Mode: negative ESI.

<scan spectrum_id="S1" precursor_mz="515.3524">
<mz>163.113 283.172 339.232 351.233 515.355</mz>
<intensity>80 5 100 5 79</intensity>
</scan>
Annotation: Candidate ion formulas, none certain: C27H51N2O5S- (score 0.25, explains 100%). Low-mass fragments fit 163.113 C11H15O-.

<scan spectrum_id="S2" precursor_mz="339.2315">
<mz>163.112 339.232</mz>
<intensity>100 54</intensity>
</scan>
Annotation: [M-H]- of C23H32O2, probably 2,2`-Methylenebis(6-tert-butyl-p-cresol), Cc1cc(Cc2cc(C)cc(C(C)(C)C)c2O)c(O)c(C(C)(C)C)c1. (p = 0.88).
Structure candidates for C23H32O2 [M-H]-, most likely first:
2,2`-Methylenebis(6-tert-butyl-p-cresol), Cc1cc(Cc2cc(C)cc(C(C)(C)C)c2O)c(O)c(C(C)(C)C)c1 88%
something else 12%

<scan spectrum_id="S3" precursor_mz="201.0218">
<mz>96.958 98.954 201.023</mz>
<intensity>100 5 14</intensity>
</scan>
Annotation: Likely formula C8H10O4S ([M-H]-, ion C8H9O4S-). (p = 0.72).
Structure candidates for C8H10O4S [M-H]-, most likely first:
bis(but-3-yn-2-yl) sulfate, C#CC(C)OS(=O)(=O)OC(C)C#C 9%
2-phenylethyl hydrogen sulfate, O=S(=O)(O)OCCc1ccccc1 (in silico) 6%
something else 85%
